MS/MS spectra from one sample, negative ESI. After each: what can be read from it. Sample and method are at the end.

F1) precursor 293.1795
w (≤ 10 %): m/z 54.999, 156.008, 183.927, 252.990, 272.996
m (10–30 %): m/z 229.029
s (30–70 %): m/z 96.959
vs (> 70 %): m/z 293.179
Likely formula C14H30O4S ([M-H]-, ion C14H29O4S-). Eluted at 19.2 min.

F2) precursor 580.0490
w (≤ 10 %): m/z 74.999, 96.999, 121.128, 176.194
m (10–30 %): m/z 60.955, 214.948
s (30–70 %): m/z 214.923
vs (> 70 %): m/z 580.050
Reads as inorganic or metal-containing ion. A better scan would help confirm this. (p = 0.78). Eluted at 20.0 min.

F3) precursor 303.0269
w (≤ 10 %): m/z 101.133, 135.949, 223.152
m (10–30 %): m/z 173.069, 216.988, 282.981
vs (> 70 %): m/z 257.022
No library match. Formula: undetermined. Precursor loses CH2O2 to 257.022. Small ions: 101.133 C7H17-. Eluted at 18.7 min.

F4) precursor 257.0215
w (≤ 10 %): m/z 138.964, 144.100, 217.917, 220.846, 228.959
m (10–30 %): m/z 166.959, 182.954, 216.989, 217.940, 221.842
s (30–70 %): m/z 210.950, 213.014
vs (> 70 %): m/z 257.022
Likely nickel adduct ion: NiC6H16N2O3Cl-. (p = 0.73). Eluted at 19.2 min.

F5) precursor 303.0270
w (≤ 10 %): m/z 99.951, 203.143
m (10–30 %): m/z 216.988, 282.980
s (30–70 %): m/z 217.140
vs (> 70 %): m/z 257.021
Reads as inorganic or metal-containing ion. A better scan would help confirm this. (p = 0.78). Eluted at 19.1 min.

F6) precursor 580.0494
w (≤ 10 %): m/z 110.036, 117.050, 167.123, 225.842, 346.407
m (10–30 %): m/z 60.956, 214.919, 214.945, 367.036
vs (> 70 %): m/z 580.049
Reads as inorganic or metal-containing ion. (p = 0.80). Eluted at 19.0 min.

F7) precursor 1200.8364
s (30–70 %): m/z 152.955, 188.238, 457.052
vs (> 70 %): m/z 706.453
[M-H]- of C62H111N11O12; a weak lead is CC=CCC(C)C(O)C1C(=O)NC(CC)C(=O)N(C)CC(=O)N(C)C(C(C)CC)C(=O)NC(C(C)C)C(=O)N(C)C(CC(C)C)C(=O)NC(C)C(=O)NC(C)C(=O)N(C)C(CC(C)C)C(=O)N(C)C(CC(C)C)C(=O)N(C)C(C(C)C)C(=O)N1C or something close to it. (p = 0.51). Eluted at 19.5 min.

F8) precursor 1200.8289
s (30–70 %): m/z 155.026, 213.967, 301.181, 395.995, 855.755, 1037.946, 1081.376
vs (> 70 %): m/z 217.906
Ion formula probably C62H110N11O12-. A better scan would help confirm this. Much of the strong signal is not assigned to this ion. Eluted at 19.2 min.

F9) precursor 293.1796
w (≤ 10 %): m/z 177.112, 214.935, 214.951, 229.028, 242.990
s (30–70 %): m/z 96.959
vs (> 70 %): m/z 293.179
Likely formula C14H30O4S ([M-H]-, ion C14H29O4S-). Eluted at 20.0 min.

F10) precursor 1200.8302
vs (> 70 %): m/z 99.111, 145.028, 191.124, 386.055, 446.357 [C30H44N3-], 809.305, 942.771
Ion formula probably C62H110N11O12-. A better scan would help confirm this. (p = 0.77). Eluted at 18.8 min.

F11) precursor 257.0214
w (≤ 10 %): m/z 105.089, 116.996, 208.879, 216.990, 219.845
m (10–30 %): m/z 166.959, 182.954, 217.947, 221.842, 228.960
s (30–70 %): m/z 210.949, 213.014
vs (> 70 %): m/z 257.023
Likely nickel adduct ion: NiC6H16N2O3Cl-. (p = 0.73). Eluted at 19.7 min.

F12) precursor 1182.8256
s (30–70 %): m/z 155.082 [C5H9N5O-•], 172.871, 197.129 [C8H15N5O-•], 255.794, 626.537, 700.236, 706.305 [C29H42N10O11-•], 938.177, 1009.606
vs (> 70 %): m/z 302.234 [C16H32NO4-]
Ion formula probably C62H108N11O11-. Another ion of the same compound would help confirm this. (p = 0.72). Eluted at 19.2 min.

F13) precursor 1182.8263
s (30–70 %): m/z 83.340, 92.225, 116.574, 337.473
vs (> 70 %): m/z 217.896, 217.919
Ion formula probably C62H108N11O11-. Another ion of the same compound would help confirm this. Much of the strong signal is not assigned to this ion. Eluted at 18.8 min.

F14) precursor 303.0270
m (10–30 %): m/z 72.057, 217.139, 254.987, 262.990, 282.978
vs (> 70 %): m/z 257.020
Reads as inorganic or metal-containing ion. A better scan would help confirm this. (p = 0.78). Eluted at 19.7 min.

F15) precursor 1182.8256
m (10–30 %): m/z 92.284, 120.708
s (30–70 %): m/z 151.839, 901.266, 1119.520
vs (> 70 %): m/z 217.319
Ion formula probably C62H108N11O11-. Another ion of the same compound would help confirm this. Much of the strong signal is not assigned to this ion. Eluted at 19.5 min.

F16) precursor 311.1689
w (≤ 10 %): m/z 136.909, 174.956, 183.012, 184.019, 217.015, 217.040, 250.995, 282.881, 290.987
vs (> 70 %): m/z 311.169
Likely formula C17H28O3S ([M-H]-, ion C17H27O3S-). Eluted at 19.7 min.

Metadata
Species: Mus musculus
Acquired on: Thermo Q Exactive HF-X Orbitrap
Genotype: p53 K316P mutant
Strain: C57BL/6J
Method: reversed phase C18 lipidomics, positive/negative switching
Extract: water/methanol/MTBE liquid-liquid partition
Material: liver
Sample metadata: experimental factor(s): p53 K316P m/m
Project: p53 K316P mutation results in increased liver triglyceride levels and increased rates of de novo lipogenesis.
